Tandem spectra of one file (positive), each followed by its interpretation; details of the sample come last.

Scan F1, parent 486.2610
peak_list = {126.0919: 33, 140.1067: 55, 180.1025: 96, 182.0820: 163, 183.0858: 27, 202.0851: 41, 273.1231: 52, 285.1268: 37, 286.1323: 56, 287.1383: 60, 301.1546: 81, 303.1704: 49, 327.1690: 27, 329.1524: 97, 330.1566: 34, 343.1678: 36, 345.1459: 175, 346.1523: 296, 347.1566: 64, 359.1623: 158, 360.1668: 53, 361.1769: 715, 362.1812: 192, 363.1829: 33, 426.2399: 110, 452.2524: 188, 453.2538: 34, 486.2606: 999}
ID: Likely formula C26H35N3O6 ([M+H]+, ion C26H36N3O6+). Retention 279 s.
Annotated peaks: 486.2606 C26H36N3O6+ (precursor); 426.2399 C24H32N3O4+ (loss of C2H4O2); 361.1769 C19H25N2O5+; 359.1623 C19H23N2O5+; 346.1523 C18H22N2O5+•; 345.1459 C18H21N2O5+; 343.1678 C19H23N2O4+; 329.1524 C18H21N2O4+; 303.1704 C17H23N2O3+; 301.1546 C17H21N2O3+; 273.1231 C15H17N2O3+; 182.0820 C9H12NO3+; 180.1025 C10H14NO2+; 140.1067 C8H14NO+; 126.0919 C7H12NO+

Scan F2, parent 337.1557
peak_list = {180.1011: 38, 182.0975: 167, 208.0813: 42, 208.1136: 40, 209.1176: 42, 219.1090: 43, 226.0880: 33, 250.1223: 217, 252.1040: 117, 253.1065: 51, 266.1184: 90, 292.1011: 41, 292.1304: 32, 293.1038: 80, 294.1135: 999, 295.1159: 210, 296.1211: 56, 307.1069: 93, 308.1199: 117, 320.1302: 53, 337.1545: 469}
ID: Likely formula C20H20N2O3 ([M+H]+, ion C20H21N2O3+). Retention 268 s.
Annotated peaks: 337.1545 C20H21N2O3+ (precursor); 320.1302 C20H18NO3+ (loss of NH3); 294.1135 C18H16NO3+ (loss of C2H5N); 266.1184 C17H16NO2+ (loss of C3H5NO); 252.1040 C16H14NO2+ (loss of C4H7NO); 250.1223 C17H16NO+ (loss of C3H5NO2); 209.1176 C12H17O3+; 208.1136 C15H14N+; 182.0975 C13H12N+

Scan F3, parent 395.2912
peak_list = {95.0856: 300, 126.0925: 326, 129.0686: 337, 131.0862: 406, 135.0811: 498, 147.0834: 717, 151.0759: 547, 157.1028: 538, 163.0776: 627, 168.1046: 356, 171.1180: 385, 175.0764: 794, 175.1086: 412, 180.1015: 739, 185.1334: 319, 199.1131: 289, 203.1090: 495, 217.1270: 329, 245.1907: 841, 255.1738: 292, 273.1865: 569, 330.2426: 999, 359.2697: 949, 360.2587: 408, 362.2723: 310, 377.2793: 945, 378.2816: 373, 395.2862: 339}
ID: Best ion formula, uncertain: C22H39N2O4+. This scan alone may not settle the call. Retention 279 s.
Annotated peaks: 377.2793 C22H37N2O3+ (loss of H2O); 359.2697 C22H35N2O2+ (loss of 2 H2O); 330.2426 C21H32NO2+ (loss of CH7NO2); 245.1907 C17H25O+; 199.1131 C14H15O+; 185.1334 C14H17+; 175.1086 C7H15N2O3+; 175.0764 C11H11O2+; 171.1180 C13H15+; 151.0759 C9H11O2+; 135.0811 C9H11O+; 131.0862 C10H11+; 126.0925 C7H12NO+; 95.0856 C7H11+

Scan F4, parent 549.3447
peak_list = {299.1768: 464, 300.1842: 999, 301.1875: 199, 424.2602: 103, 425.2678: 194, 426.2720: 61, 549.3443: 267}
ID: Likely formula C32H44N4O4 ([M+H]+, ion C32H45N4O4+). Class: Tetrapyrroles and derivatives. This scan alone may not settle the call. Retention 270 s.
Annotated peaks: 549.3443 C32H45N4O4+ (precursor); 424.2602 C25H34N3O3+; 300.1842 C18H24N2O2+•; 299.1768 C18H23N2O2+

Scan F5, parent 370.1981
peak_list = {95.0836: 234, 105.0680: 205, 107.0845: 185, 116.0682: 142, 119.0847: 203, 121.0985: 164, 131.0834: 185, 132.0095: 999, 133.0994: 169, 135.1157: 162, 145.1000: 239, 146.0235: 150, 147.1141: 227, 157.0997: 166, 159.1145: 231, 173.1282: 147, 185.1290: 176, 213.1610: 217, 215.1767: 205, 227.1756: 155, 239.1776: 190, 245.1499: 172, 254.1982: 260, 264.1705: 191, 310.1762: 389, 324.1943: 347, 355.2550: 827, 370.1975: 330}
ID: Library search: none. No confident formula. Losses from the precursor: C2H4O2 to 310.1762. Retention 307 s.

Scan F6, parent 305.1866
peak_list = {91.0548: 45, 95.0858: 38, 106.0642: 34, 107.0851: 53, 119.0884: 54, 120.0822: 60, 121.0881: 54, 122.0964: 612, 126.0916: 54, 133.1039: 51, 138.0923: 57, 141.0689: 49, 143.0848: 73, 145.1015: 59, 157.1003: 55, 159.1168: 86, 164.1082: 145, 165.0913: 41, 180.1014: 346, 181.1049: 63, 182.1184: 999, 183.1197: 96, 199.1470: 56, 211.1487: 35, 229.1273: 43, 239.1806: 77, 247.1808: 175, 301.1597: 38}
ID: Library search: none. No confident formula. Small ions: 164.1082 C10H14NO+, 159.1168 C12H15+, 145.1015 C11H13+, 138.0923 C8H12NO+, 122.0964 C8H12N+, 107.0851 C8H11+. Retention 256 s.

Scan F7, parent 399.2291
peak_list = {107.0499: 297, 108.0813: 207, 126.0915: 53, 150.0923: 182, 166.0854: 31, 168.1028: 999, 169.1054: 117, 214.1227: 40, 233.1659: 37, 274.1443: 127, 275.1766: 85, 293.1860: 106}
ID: Likely formula C23H30N2O4 ([M+H]+, ion C23H31N2O4+). Retention 269 s.
Annotated peaks: 293.1860 C16H25N2O3+; 275.1766 C16H23N2O2+; 274.1443 C16H20NO3+; 214.1227 C14H16NO+; 168.1028 C9H14NO2+; 150.0923 C9H12NO+; 126.0915 C7H12NO+; 108.0813 C7H10N+; 107.0499 C7H7O+

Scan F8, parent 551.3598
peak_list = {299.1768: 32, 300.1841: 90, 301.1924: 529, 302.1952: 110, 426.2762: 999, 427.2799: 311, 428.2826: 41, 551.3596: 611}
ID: Best ion formula, uncertain: C32H47N4O4+. Retention 273 s.
Annotated peaks: 551.3596 C32H47N4O4+ (precursor); 426.2762 C25H36N3O3+; 301.1924 C18H25N2O2+

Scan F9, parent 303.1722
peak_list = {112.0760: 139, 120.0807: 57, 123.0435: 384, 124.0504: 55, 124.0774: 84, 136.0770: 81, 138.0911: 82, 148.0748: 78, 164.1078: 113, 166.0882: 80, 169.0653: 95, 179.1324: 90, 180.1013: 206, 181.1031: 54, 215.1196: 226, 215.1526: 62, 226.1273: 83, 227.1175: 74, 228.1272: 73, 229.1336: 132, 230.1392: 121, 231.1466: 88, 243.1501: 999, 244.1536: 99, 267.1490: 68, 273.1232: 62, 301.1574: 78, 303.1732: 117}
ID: Best ion formula, uncertain: C17H23N2O3+. Retention 284 s.
Annotated peaks: 303.1732 C17H23N2O3+ (precursor); 273.1232 C15H17N2O3+ (loss of C2H6); 267.1490 C17H19N2O+ (loss of 2 H2O); 243.1501 C15H19N2O+ (loss of C2H4O2); 229.1336 C14H17N2O+ (loss of C3H6O2); 227.1175 C14H15N2O+ (loss of C3H8O2); 215.1196 C13H15N2O+ (loss of C4H8O2); 169.0653 C12H9O+; 164.1078 C10H14NO+; 138.0911 C8H12NO+; 136.0770 C8H10NO+; 120.0807 C8H10N+; 112.0760 C6H10NO+

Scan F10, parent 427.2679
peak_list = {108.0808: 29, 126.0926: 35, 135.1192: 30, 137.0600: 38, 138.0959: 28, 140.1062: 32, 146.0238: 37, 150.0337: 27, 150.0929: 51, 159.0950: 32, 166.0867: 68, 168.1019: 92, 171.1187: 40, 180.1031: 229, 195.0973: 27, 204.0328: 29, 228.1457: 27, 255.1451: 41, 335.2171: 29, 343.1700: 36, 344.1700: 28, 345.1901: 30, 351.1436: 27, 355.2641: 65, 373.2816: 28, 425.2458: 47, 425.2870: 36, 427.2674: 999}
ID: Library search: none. No confident formula. Small ions: 126.0926 C7H12NO+, 108.0808 C7H10N+. Retention 273 s.

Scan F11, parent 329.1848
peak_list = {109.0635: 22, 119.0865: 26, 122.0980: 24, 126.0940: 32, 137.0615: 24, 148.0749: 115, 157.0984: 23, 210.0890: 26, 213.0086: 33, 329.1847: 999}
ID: Best ion formula, uncertain: C17H26N2NaO3+. This scan alone may not settle the call. Retention 258 s.

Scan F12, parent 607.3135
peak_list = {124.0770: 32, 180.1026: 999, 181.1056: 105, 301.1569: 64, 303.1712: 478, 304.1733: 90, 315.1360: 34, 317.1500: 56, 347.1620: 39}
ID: Likely formula C33H42N4O7 ([M+H]+, ion C33H43N4O7+). Class: Tetrapyrroles and derivatives. Retention 260 s.
Annotated peaks: 317.1500 C17H21N2O4+; 303.1712 C17H23N2O3+; 301.1569 C17H21N2O3+; 180.1026 C10H14NO2+

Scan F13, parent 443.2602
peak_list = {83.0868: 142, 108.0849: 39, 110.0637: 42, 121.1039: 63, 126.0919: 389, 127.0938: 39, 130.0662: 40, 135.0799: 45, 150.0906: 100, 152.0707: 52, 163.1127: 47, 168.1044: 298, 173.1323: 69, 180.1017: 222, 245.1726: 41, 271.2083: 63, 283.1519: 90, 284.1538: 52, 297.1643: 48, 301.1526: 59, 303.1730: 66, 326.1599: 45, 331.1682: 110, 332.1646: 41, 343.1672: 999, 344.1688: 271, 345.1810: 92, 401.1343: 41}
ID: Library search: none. No confident formula. Small ions: 173.1323 C13H17+, 126.0919 C7H12NO+. Retention 280 s.

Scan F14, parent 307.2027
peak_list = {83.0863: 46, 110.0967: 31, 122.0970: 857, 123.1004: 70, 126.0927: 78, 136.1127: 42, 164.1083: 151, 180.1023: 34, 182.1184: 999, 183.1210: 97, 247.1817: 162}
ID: Best ion formula, uncertain: C17H27N2O3+. Retention 258 s.
Annotated peaks: 247.1817 C15H23N2O+ (loss of C2H4O2); 182.1184 C10H16NO2+; 164.1083 C10H14NO+; 136.1127 C9H14N+; 126.0927 C7H12NO+; 122.0970 C8H12N+; 83.0863 C6H11+

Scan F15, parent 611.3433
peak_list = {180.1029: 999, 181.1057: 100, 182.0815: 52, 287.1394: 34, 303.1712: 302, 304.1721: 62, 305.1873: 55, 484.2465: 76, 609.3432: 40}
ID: Likely formula C33H46N4O7 ([M+H]+, ion C33H47N4O7+). Class: Tetrapyrroles and derivatives. Retention 267 s.
Annotated peaks: 484.2465 C26H34N3O6+; 305.1873 C17H25N2O3+; 303.1712 C17H23N2O3+; 182.0815 C9H12NO3+; 180.1029 C10H14NO2+

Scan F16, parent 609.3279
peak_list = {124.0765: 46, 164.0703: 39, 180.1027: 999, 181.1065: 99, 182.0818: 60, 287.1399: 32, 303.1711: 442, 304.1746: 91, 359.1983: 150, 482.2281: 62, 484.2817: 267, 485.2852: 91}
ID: Likely formula C33H44N4O7 ([M+H]+, ion C33H45N4O7+). Class: Tetrapyrroles and derivatives. Retention 263 s.
Annotated peaks: 484.2817 C27H38N3O5+; 482.2281 C26H32N3O6+; 359.1983 C20H27N2O4+; 303.1711 C17H23N2O3+; 182.0818 C9H12NO3+; 180.1027 C10H14NO2+; 124.0765 C7H10NO+
Possible structures for C33H44N4O7 [M+H]+ (probability): CCC1=C(C)C(Cc2[nH]c(Cc3[nH]c(CC4NC(=O)C(C)=C4CCO)c(C)c3CCC(=O)O)c(CCC(=O)O)c2C)NC1=O 0.30; CC=C1C(=O)NC(Cc2[nH]c(Cc3[nH]c(=CC4NC(=O)C(C)C4CC)c(=CO)c3CCC(=O)O)c(CCC(=O)O)c2C)C1C 0.04; CCC1C(=O)NC(Cc2[nH]c(Cc3[nH]c(C=C4NC(=O)C(C)C4CC)c(C)c3CCC(=O)O)c(CCC(=O)O)c2C)C1=CO 0.04; none of these 0.62

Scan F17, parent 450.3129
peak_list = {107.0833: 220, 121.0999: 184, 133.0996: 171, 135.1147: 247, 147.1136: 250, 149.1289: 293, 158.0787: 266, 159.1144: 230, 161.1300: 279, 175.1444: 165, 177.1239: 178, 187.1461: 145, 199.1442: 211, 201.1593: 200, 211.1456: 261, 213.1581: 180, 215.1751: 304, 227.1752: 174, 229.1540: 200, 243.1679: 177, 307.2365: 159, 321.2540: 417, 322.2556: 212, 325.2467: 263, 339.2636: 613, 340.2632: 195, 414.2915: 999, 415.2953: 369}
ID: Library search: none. No confident formula. Losses from the precursor: 2 H2O to 414.2915. Small ions: 149.1289 C6H17N2O2+. Retention 317 s.

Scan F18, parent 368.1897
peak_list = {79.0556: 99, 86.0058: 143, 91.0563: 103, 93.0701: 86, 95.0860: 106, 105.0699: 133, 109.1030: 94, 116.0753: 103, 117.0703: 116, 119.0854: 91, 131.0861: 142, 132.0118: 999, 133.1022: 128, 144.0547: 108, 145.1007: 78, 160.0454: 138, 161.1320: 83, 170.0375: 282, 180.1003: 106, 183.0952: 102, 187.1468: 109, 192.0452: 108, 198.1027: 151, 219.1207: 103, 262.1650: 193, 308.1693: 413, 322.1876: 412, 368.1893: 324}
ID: Likely formula C19H29NO4S ([M+H]+, ion C19H30NO4S+). Retention 289 s.
Annotated peaks: 368.1893 C19H30NO4S+ (precursor); 308.1693 C17H26NO2S+ (loss of C2H4O2); 219.1207 C14H19S+; 170.0375 C11H6O2+•; 145.1007 C11H13+; 133.1022 C10H13+; 132.0118 C4H6NO2S+; 131.0861 C10H11+; 119.0854 C9H11+; 117.0703 C9H9+; 105.0699 C8H9+; 95.0860 C7H11+; 93.0701 C7H9+; 86.0058 C3H4NS+

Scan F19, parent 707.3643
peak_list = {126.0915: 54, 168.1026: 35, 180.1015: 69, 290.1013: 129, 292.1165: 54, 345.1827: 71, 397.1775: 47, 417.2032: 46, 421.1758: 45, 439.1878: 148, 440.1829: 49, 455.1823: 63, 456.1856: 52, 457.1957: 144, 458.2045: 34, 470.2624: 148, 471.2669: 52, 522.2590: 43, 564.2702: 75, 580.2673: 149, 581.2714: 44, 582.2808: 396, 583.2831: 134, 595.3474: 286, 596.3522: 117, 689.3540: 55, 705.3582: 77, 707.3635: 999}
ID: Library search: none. No confident formula. Losses from the precursor: H2O to 689.3540. Retention 290 s.

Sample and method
Sample origin: Homo sapiens
MS platform: maXis
Preparation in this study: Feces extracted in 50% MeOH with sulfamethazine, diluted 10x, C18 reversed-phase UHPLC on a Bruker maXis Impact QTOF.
Sample: material: feces; method: C18 RP-UHPLC, Bruker maXis Impact; clinical group: HIV infection with opioid and methamphetamine addiction; extract: 50% methanol; treatment: no buffer
Study: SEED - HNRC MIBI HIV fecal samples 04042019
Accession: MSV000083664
